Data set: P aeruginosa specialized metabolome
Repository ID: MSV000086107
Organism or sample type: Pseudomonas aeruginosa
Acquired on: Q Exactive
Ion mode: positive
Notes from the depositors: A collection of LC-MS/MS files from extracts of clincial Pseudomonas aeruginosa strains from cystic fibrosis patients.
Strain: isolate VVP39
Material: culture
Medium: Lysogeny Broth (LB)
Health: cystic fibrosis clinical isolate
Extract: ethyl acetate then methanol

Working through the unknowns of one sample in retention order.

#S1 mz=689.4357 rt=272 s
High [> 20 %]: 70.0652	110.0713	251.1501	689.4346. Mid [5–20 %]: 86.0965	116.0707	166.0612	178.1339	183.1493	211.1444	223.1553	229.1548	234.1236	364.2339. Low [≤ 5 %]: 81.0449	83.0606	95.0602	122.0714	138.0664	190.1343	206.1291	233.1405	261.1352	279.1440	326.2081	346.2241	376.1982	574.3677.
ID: [M+H]+ of C34H56N8O7; a weak lead is CC(C)CC(N)C(=O)NC(Cc1cnc[nH]1)C(=O)NC(CC(C)C)C(=O)N1CCCC1C(=O)NC(CC(C)C)C(=O)N1CCCC1C(=O)O or something close to it. Class: Polypeptides.
Candidates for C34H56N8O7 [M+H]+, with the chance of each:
- CC(C)CC(N)C(=O)NC(Cc1cnc[nH]1)C(=O)NC(CC(C)C)C(=O)N1CCCC1C(=O)NC(CC(C)C)C(=O)N1CCCC1C(=O)O (0.64)
- other (0.36)
Peaks:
- 689.4346 = C34H57N8O7+ (precursor)
- 234.1236 = C12H16N3O2+
- 233.1405 = C12H17N4O+
- 229.1548 = C11H21N2O3+
- 223.1553 = C11H19N4O+
- 211.1444 = C11H19N2O2+
- 190.1343 = C11H16N3+
- 183.1493 = C10H19N2O+
- 178.1339 = C10H16N3+
- 166.0612 = C7H8N3O2+
- 138.0664 = C6H8N3O+
- 116.0707 = C5H10NO2+
- 110.0713 = C5H8N3+
- 95.0602 = C5H7N2+
- 86.0965 = C5H12N+
- 70.0652 = C4H8N+

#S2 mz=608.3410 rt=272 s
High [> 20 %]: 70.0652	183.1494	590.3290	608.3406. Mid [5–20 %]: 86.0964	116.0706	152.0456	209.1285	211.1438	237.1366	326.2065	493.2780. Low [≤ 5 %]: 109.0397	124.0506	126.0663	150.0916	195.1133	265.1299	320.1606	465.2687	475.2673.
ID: Likely formula C28H45N7O8 ([M+H]+, ion C28H46N7O8+).
Peaks:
- 608.3406 = C28H46N7O8+ (precursor)
- 590.3290 = C28H44N7O7+ (H2O lost)
- 326.2065 = C16H28N3O4+
- 211.1438 = C11H19N2O2+
- 209.1285 = C11H17N2O2+
- 183.1494 = C10H19N2O+
- 152.0456 = C6H6N3O2+
- 116.0706 = C5H10NO2+
- 86.0964 = C5H12N+
- 70.0652 = C4H8N+

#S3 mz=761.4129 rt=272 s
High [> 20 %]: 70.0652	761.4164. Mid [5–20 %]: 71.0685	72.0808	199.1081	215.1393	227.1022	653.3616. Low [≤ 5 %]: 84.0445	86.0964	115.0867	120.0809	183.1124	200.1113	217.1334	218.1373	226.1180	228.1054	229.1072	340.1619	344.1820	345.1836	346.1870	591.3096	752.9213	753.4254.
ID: Low-mass fragments fit 72.0808 C4H10N+, 70.0652 C4H8N+. Often a marker: 70.0652 (proline immonium); isomers are possible.
